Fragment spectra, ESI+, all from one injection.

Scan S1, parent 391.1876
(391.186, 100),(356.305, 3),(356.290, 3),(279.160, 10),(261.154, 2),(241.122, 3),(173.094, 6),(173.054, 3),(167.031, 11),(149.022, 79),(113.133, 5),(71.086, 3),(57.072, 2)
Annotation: Low-mass fragments fit 113.133 C8H17+. Formula candidates: C20H27N2O6+, score 0.19. RT = 64 s

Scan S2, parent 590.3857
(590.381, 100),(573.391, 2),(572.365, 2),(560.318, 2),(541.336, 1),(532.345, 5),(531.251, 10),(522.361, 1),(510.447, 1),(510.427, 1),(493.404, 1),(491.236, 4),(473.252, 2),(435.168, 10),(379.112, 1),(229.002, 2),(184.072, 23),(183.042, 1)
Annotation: Likely the lipid PC 22:2 (C30H56NO8P, [M+H]+). RT = 111 s

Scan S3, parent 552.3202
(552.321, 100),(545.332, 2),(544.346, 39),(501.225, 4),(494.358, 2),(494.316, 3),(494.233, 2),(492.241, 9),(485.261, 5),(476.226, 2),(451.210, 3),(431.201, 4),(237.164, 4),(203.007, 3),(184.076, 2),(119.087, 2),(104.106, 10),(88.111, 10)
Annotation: Low-mass fragments fit 104.106 C5H14NO+, 88.111 C5H14N+. Often a marker: 104.106 (choline); isomers are possible. RT = 110 s

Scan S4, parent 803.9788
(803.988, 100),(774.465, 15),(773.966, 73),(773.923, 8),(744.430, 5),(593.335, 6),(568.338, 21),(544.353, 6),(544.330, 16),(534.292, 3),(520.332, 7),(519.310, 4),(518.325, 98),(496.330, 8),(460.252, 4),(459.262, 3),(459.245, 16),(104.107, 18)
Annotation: Losses from the precursor: CH2O to 773.966. Low-mass fragments fit 104.107 C5H14NO+. Often a marker: 104.107 (choline); isomers are possible. RT = 99 s

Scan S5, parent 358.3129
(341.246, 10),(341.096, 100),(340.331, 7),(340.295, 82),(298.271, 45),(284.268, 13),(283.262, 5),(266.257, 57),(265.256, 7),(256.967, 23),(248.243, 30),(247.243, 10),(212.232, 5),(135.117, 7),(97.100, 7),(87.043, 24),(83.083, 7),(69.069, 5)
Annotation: Low-mass fragments fit 135.117 C10H15+, 97.100 C7H13+, 87.043 C4H7O2+. RT = 170 s

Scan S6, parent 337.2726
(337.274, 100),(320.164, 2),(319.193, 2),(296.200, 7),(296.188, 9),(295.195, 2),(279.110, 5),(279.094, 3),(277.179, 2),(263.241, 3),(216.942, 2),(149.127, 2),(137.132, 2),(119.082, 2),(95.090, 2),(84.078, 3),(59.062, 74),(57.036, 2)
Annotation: Tentative composition C21H37O3+. RT = 131 s

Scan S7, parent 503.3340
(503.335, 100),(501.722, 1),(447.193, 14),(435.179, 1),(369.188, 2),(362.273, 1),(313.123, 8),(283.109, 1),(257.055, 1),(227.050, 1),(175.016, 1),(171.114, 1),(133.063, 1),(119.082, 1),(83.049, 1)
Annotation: Tentative composition C25H52KO7+. This ion alone may not settle the call. RT = 126 s

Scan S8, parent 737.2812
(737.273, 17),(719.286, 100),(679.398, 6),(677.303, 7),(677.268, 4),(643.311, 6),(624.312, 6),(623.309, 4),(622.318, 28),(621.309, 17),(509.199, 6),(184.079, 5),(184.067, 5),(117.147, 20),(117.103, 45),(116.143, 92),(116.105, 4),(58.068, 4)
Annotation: Low-mass fragments fit 117.103 C5H13N2O+, 116.143 C7H18N+. RT = 287 s

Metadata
Species: Mus musculus
Study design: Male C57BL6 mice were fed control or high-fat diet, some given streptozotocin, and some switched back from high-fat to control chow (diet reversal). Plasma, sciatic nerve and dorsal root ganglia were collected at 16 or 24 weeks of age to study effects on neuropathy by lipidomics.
This injection: time: 24 weeks of age; material: plasma; strain: C57BL/6; treatment: high-fat diet plus streptozotocin, diet reversed to control
Data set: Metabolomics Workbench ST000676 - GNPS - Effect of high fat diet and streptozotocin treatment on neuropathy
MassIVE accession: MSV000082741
